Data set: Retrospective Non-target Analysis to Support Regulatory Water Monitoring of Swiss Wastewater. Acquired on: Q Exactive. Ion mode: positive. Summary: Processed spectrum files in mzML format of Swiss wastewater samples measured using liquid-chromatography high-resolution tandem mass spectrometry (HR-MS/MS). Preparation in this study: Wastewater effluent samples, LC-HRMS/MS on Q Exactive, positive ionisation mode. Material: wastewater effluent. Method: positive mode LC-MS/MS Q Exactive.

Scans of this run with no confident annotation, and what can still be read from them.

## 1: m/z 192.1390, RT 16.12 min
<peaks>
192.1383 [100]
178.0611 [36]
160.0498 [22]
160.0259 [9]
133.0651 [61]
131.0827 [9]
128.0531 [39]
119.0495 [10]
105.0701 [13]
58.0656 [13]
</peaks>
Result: Ion formula C12H18NO+; adduct and structure open.

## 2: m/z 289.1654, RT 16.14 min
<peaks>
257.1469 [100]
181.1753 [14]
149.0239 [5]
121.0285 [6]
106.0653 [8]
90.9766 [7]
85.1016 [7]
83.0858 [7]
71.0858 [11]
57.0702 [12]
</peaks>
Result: Best ion formula, uncertain: C14H25O6+. This spectrum alone may not be enough to confirm it. Some main peaks are unassigned, so the spectrum may be mixed.

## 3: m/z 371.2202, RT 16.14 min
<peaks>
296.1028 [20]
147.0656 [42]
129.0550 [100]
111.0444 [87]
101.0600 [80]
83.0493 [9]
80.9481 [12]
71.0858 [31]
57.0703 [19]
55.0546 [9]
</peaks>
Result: Ranked ion formulas (unconfirmed): C16H36O7P+ (score 0.62, explains 78%); C21H32NaO4+ (score 0.11, explains 80%). The first would be C16H35O7P as [M+H]+. If C16H36O7P+: peaks explained: 147.0656 C6H11O4+, 129.0550 C6H9O3+, 111.0444 C6H7O2+, 101.0600 C5H9O2+, 83.0493 C5H7O+, 71.0858 C5H11+, 57.0703 C4H9+, 55.0546 C4H7+.

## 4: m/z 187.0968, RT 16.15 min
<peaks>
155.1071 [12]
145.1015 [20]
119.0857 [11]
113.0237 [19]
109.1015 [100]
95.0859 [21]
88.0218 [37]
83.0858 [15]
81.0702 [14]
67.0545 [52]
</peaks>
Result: C9H15O4+; most likely C9H14O4 as [M+H]+. No structure assigned. (p = 0.88).
Peak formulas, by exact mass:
m/z 113.0237 C5H5O3+ (C4H10O lost)
m/z 109.1015 C8H13+ (CH2O4 lost)
m/z 95.0859 C7H11+ (C2H4O4 lost)
m/z 83.0858 C6H11+
m/z 81.0702 C6H9+
m/z 67.0545 C5H7+

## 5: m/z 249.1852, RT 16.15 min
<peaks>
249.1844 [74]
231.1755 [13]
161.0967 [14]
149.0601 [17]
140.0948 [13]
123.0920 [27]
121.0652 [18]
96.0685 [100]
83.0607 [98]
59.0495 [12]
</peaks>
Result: Best ion formula, uncertain: C16H25O2+. A better scan would help confirm this.

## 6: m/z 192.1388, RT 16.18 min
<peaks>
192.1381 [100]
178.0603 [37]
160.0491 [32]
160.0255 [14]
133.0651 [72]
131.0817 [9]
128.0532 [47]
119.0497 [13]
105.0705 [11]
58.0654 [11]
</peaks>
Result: Ion formula C12H18NO+; adduct and structure open.

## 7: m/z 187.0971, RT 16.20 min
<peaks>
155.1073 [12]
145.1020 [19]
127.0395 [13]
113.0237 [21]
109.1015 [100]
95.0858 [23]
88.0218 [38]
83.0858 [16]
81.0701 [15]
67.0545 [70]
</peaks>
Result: C9H15O4+; most likely C9H14O4 as [M+H]+. No structure assigned. (p = 0.88).
Peak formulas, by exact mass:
m/z 127.0395 C6H7O3+ (C3H8O lost)
m/z 113.0237 C5H5O3+ (C4H10O lost)
m/z 109.1015 C8H13+ (CH2O4 lost)
m/z 95.0858 C7H11+ (C2H4O4 lost)
m/z 83.0858 C6H11+
m/z 81.0701 C6H9+
m/z 67.0545 C5H7+

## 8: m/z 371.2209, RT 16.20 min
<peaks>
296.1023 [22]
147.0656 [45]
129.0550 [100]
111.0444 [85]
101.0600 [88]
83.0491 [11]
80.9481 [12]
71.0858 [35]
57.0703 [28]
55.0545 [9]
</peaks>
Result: Ranked ion formulas (unconfirmed): C16H36O7P+ (score 0.22, explains 80%). Fragments with one fitting formula: 147.0656 C6H11O4+, 129.0550 C6H9O3+, 111.0444 C6H7O2+, 101.0600 C5H9O2+, 83.0491 C5H7O+, 71.0858 C5H11+, 57.0703 C4H9+, 55.0545 C4H7+.
